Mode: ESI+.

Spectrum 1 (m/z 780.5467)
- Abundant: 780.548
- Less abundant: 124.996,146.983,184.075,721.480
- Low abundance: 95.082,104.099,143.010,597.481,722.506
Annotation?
Composition C44H79NO8P+; not identified further. Retention time: 711 s.

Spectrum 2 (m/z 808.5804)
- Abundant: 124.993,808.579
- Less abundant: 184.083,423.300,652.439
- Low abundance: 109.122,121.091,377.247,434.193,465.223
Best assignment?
Tentative composition C46H83NO8P+. This scan alone may not settle the call. Retention time: 714 s.

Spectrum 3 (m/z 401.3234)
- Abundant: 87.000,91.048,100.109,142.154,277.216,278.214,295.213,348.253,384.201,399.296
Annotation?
Unassigned. Retention time: 718 s.

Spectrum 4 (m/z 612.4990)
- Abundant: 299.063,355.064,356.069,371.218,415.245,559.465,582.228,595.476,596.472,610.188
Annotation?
Tentative composition C32H70NO9+. This spectrum alone may not be enough to confirm it. Much of the strong signal is not assigned to this ion. Retention time: 719 s.

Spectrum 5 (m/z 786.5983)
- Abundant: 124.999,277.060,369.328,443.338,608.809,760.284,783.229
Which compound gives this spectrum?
Tentative composition C44H85NO8P+. This scan alone may not settle the call. Confidence 0.78. Retention time: 724 s.
Annotated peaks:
- 124.999: C2H6O4P+
- 277.060: C14H14O4P+

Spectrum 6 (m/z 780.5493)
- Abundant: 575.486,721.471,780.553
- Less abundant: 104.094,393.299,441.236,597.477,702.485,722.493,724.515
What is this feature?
Tentative composition C44H79NO8P+. This spectrum alone may not be enough to confirm it. Retention time: 763 s.

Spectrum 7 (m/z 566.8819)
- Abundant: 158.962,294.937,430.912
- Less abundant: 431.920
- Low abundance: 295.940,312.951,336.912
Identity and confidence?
Reads as inorganic or metal-containing ion. Confidence 0.80. Retention time: 789 s.

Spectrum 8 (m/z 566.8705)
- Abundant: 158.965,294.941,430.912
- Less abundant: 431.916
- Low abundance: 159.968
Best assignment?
Reads as inorganic or metal-containing ion. Confidence 0.80. Retention time: 832 s.

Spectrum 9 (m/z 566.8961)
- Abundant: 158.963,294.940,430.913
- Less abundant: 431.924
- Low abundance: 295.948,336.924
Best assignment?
Reads as inorganic or metal-containing ion. Confidence 0.80. Retention time: 857 s.

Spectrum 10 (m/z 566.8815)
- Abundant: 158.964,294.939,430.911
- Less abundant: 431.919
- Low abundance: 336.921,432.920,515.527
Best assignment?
Reads as inorganic or metal-containing ion. Confidence 0.80. Retention time: 869 s.

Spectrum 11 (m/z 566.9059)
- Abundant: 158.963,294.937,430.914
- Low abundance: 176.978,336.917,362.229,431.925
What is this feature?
Reads as inorganic or metal-containing ion. Confidence 0.80. Retention time: 891 s.

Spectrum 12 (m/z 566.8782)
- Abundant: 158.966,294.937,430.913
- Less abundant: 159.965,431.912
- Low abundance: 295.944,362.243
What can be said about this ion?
Reads as inorganic or metal-containing ion. Confidence 0.80. Retention time: 895 s.

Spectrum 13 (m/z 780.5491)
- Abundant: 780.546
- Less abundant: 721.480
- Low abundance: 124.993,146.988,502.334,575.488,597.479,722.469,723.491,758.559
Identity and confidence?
Tentative composition C42H80NNaO8P+. This scan alone may not settle the call. Retention time: 907 s.

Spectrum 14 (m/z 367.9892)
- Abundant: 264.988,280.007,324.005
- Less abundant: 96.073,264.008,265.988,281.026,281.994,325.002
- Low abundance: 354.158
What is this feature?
Probably not a sample metabolite as such: iron adduct ion, FeC9H14NO11+. This scan alone may not settle the call. Confidence 0.65. Retention time: 910 s.

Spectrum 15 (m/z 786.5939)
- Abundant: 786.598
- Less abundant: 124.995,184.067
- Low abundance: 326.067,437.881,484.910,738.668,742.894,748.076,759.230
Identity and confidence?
Tentative composition C44H85NO8P+. Retention time: 914 s.

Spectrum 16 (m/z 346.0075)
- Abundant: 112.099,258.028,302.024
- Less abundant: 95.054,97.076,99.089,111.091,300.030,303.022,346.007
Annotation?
Small ions: 111.091 C6H11N2+, 97.076 C5H9N2+. Retention time: 961 s.

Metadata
Species: Homo sapiens
MS platform: micrOTOF-Q II
Study design: Cells infected with SARS-CoV-2 are studied by metabolomics and lipidomics using HPLC-MS to find biomarkers of the inflammatory condition.
Data set: Study on the metabolomics and lipidomics approach of cells infected by SARS-CoV-2 virus
Keywords: mass spectrometry, metabolomics, lipidomics, SARS-CoV-2
Repository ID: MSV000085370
